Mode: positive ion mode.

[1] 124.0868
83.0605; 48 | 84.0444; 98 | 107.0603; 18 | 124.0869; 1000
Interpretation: Ion formula C6H10N3+; adduct and structure open. tR 6.1 min.

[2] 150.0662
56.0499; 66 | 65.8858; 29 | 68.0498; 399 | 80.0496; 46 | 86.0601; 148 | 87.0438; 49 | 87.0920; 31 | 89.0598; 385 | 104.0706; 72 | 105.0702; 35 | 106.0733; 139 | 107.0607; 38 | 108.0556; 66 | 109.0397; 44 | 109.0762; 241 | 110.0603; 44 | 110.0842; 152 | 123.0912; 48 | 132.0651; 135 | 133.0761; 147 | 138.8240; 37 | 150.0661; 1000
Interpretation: Ion formula probably C7H8N3O+. A better scan would help confirm this. tR 6.1 min.

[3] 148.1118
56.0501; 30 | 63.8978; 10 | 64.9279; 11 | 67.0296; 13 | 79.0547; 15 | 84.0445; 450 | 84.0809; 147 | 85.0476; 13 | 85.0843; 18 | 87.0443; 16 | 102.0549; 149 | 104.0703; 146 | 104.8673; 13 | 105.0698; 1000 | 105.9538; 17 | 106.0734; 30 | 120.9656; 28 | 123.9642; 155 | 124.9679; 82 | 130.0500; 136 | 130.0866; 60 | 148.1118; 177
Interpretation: Ion formula probably C10H14N+. tR 6.4 min.
Fragment ions: 84.0809: C5H10N+ (loss of C5H4); 105.0698: C8H9+ (loss of C2H5N); 148.1118: C10H14N+ (precursor)
Possible structures for C10H13N [M+H]+ (probability): 14% N-(2-phenylethyl)ethanimine, CC=NCCc1ccccc1; 7% 1-(2-phenylethyl)aziridine, c1ccc(CCN2CC2)cc1; 79% not listed

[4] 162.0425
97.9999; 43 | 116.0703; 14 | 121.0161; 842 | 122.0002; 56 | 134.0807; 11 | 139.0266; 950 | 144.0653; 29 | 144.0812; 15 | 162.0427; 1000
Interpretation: Likely calcium adduct ion: CaC2H10N4O2+. tR 6.4 min.

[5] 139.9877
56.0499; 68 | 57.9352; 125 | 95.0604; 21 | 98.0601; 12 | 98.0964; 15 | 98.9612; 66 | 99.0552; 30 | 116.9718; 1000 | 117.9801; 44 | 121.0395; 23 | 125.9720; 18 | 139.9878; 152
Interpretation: Reads as inorganic or metal-containing ion. A better scan would help confirm this. tR 6.3 min.

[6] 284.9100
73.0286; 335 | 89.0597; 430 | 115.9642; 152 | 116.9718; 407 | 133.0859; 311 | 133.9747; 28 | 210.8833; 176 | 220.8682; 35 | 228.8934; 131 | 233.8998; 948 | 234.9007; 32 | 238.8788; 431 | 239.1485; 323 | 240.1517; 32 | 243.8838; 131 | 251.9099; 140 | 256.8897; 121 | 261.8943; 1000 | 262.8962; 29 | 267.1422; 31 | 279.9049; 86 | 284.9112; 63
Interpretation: Reads as inorganic or metal-containing ion. tR 6.4 min.

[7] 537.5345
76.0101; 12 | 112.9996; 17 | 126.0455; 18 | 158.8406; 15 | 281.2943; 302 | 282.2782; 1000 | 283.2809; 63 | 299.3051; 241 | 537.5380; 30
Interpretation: Tentatively N-[2-(hexadecanoylamino)ethyl]hexadecanamide, CCCCCCCCCCCCCCCC(=O)NCCNC(=O)CCCCCCCCCCCCCCC or a related isomer (C34H68N2O2, [M+H]+). Likely class: Fatty Acyls. tR 6.4 min.
Fragment ions: 281.2943: C18H37N2+; 282.2782: C18H36NO+; 299.3051: C18H39N2O+; 537.5380: C34H69N2O2+ (precursor)
Possible structures for C34H68N2O2 [M+H]+ (probability): 68% N-[2-(hexadecanoylamino)ethyl]hexadecanamide, CCCCCCCCCCCCCCCC(=O)NCCNC(=O)CCCCCCCCCCCCCCC; 32% not listed

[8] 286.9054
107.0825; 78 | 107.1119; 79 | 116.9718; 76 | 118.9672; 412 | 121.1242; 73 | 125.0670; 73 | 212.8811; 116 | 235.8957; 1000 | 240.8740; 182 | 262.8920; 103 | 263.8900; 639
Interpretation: Reads as inorganic or metal-containing ion. tR 6.2 min.

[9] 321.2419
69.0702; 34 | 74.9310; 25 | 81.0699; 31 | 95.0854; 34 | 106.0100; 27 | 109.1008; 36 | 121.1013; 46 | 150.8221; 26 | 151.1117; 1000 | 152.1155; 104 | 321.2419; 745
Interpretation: Likely formula C20H32O3 ([M+H]+, ion C20H33O3+). tR 6.1 min.
Fragment ions: 121.1013: C9H13+; 151.1117: C10H15O+; 321.2419: C20H33O3+ (precursor)
Possible structures for C20H32O3 [M+H]+ (probability): 40% 11-(3,4-dimethyl-5-propylfuran-2-yl)undec-10-enoic acid, CCCc1oc(C=CCCCCCCCCC(=O)O)c(C)c1C; 60% not listed

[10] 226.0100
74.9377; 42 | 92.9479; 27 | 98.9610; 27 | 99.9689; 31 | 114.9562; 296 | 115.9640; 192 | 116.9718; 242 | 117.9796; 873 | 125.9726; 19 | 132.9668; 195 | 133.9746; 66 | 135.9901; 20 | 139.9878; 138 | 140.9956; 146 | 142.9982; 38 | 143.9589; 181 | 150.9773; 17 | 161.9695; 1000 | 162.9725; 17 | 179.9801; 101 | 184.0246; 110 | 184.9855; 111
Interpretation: Reads as inorganic or metal-containing ion. tR 6.3 min.

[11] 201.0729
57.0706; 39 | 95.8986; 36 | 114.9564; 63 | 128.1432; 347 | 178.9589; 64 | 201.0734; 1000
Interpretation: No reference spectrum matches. Formula: undetermined. Small ions: 57.0706 C4H9+. tR 6.4 min.

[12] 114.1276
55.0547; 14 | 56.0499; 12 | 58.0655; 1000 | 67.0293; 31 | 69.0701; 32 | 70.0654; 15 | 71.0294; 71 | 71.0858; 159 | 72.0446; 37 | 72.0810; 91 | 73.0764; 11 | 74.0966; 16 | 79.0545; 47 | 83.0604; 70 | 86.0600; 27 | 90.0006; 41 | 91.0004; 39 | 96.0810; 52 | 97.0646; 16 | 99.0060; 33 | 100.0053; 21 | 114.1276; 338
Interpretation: Likely formula C7H15N ([M+H]+, ion C7H16N+). tR 6.5 min.
Fragment ions: 58.0655: C3H8N+ (loss of C4H8); 71.0858: C5H11+ (loss of C2H5N); 72.0810: C4H10N+ (loss of C3H6); 114.1276: C7H16N+ (precursor)

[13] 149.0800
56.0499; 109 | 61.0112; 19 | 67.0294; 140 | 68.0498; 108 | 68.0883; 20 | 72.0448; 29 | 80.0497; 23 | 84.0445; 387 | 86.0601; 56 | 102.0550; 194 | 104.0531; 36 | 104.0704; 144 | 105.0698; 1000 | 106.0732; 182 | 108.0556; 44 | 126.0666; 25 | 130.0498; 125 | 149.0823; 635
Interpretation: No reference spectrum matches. Formula: undetermined. Small ions: 104.0704 C4H10NO2+, 102.0550 C4H8NO2+, 86.0601 C4H8NO+, 84.0445 C4H6NO+, 68.0498 C4H6N+, 67.0294 C3H3N2+, 56.0499 C3H6N+. Commonly read as 84.0445 (glutamate or glutamine fragment), though other structures fit. tR 6.6 min.

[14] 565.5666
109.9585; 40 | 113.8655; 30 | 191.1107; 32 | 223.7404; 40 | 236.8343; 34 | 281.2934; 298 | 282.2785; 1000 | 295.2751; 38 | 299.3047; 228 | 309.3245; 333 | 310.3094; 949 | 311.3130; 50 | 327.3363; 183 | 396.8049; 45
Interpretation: Likely N-[2-(hexadecanoylamino)ethyl]octadecanamide, CCCCCCCCCCCCCCCCCC(=O)NCCNC(=O)CCCCCCCCCCCCCCC or a close isomer (C36H72N2O2, [M+H]+). tR 6.4 min.
Fragment ions: 282.2785: C18H36NO+; 299.3047: C18H39N2O+; 310.3094: C20H40NO+; 327.3363: C20H43N2O+
Possible structures for C36H72N2O2 [M+H]+ (probability): 73% N-[2-(hexadecanoylamino)ethyl]octadecanamide, CCCCCCCCCCCCCCCCCC(=O)NCCNC(=O)CCCCCCCCCCCCCCC; 27% not listed

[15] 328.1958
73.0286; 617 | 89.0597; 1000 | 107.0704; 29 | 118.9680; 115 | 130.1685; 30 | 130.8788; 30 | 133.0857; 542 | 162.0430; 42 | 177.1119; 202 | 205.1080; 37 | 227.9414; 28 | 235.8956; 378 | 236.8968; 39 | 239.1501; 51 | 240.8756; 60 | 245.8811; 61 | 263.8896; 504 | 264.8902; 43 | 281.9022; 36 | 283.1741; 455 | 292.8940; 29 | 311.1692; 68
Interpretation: Likely O=COCCOCCOCCOCCOCCOCCO (C13H26O8, [M+NH4]+). tR 6.5 min.
Fragment ions: 73.0286: C3H5O2+; 89.0597: C4H9O2+; 133.0857: C6H13O3+; 177.1119: C8H17O4+; 239.1501: C10H23O6+ (loss of C3H7NO2); 283.1741: C12H27O7+ (loss of CH3NO); 311.1692: C13H27O8+ (loss of NH3)
Possible structures for C13H26O8 [M+NH4]+ (probability): 73% O=COCCOCCOCCOCCOCCOCCO; 27% not listed

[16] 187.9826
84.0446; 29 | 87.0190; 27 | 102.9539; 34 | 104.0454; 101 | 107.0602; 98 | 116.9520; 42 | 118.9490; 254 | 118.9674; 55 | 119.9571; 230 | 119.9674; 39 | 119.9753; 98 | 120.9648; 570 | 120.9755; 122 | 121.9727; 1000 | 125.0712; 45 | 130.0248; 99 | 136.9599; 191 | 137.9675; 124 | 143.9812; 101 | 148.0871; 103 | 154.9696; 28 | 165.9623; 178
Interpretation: Reads as inorganic or metal-containing ion. tR 6.4 min.

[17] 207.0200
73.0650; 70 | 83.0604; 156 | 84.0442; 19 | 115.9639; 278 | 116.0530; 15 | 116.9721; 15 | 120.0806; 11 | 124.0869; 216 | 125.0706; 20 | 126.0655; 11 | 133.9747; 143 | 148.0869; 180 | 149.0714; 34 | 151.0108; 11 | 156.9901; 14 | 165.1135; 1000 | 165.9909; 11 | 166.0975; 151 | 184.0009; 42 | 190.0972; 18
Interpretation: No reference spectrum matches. Formula: undetermined. tR 6.2 min.

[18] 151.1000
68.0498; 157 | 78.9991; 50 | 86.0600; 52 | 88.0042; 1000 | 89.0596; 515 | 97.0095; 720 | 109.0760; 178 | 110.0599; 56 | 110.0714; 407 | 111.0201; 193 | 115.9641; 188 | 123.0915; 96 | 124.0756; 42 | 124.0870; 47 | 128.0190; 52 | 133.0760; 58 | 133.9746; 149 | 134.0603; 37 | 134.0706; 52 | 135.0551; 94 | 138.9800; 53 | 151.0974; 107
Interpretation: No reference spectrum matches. Formula: undetermined. Small ions: 86.0600 C4H8NO+, 68.0498 C4H6N+. tR 6.2 min.

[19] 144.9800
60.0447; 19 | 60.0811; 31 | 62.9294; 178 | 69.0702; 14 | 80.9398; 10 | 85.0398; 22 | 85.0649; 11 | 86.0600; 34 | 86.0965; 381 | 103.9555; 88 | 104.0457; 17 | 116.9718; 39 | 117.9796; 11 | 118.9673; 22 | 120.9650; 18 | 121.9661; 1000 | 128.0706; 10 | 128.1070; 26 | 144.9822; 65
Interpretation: Reads as inorganic or metal-containing ion. A better scan would help confirm this. tR 6.5 min.

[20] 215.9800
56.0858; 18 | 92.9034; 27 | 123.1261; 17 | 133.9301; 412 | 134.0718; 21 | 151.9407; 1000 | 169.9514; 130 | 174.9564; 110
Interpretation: Reads as inorganic or metal-containing ion. tR 6.4 min.

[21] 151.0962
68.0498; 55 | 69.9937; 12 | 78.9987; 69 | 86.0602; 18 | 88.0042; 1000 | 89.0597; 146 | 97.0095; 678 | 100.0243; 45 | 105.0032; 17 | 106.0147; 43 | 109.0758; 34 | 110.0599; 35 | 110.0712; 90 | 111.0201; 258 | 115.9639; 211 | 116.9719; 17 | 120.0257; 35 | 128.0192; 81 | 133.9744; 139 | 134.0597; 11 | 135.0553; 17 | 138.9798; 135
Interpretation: Ion formula C6H15O4+; adduct and structure open. Some main peaks are unassigned, so the spectrum may be mixed. tR 6.5 min.

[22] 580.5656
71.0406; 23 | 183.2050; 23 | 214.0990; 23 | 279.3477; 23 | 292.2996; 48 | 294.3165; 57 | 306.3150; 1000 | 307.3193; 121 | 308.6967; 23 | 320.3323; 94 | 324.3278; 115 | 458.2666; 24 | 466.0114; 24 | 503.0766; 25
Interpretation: Tentatively the lipid Cer 37:1;O2 (C37H73NO3, [M+H]+). tR 6.5 min.
Fragment ions: 292.2996: C20H38N+; 294.3165: C20H40N+; 306.3150: C21H40N+; 320.3323: C22H42N+; 324.3278: C21H42NO+

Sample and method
Source given for the study: environmental samples
Mass spectrometer: Q Exactive
Preparation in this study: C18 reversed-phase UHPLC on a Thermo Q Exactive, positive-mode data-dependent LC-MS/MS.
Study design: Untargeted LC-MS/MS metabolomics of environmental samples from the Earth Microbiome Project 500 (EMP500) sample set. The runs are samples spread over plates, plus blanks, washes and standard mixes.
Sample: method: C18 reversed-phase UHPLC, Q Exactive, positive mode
Study: EMP 500 Metabolomics
Tags: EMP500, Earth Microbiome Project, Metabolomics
